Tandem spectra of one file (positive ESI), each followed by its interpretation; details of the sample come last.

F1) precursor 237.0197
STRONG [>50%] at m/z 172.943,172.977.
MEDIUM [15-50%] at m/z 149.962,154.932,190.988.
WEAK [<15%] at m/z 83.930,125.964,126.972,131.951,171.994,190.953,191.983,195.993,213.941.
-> Reads as inorganic or metal-containing ion. Observed at 477 s.

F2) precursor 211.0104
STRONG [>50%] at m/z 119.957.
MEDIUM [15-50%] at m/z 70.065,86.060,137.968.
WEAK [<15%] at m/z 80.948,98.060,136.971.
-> Formula: undetermined. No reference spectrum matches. Observed at 498 s.

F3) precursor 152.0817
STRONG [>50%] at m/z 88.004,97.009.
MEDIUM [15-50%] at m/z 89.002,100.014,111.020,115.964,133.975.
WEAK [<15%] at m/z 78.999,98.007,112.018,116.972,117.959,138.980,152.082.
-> Ion formula probably C7H10N3O+. This ion alone may not settle the call. Some main peaks are unassigned, so the spectrum may be mixed. Observed at 509 s.

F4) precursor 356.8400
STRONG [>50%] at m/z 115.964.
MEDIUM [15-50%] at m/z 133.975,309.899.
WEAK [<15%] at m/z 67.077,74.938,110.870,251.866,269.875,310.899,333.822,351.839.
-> Reads as inorganic or metal-containing ion. Observed at 513 s.

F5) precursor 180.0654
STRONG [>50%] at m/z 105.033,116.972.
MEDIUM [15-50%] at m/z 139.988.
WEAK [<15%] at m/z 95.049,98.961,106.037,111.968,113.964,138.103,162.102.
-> Ion formula C9H10NO3+; adduct and structure open. Observed at 530 s.

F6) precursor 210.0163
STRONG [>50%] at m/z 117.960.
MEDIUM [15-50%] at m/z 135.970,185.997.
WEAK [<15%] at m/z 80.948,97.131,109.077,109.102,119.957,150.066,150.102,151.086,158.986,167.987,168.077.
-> Reads as inorganic or metal-containing ion. Observed at 537 s.

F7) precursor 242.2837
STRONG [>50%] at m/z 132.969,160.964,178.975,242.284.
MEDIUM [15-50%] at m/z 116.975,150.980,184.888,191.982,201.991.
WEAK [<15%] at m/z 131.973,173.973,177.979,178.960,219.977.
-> Ion formula C16H36N+; adduct and structure open. Some main peaks are unassigned, so the spectrum may be mixed. Observed at 541 s.

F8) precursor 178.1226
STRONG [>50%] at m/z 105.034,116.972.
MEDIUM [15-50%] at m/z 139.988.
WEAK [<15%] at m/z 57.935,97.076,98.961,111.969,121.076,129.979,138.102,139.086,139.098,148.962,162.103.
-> Ion formula C11H16NO+; adduct and structure open. This scan alone may not settle the call. Some main peaks are unassigned, so the spectrum may be mixed. Observed at 546 s.

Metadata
Organism: Homo sapiens
Instrument: Q Exactive
Preparation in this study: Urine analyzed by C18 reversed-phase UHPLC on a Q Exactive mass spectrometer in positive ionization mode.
This injection: method: C18 RP-UHPLC positive mode, Q Exactive; clinical group: healthy; material: urine
Study: SEED Grants - - Urine
Keywords: GNPS, Urine, SEED Grants, Metabolomics
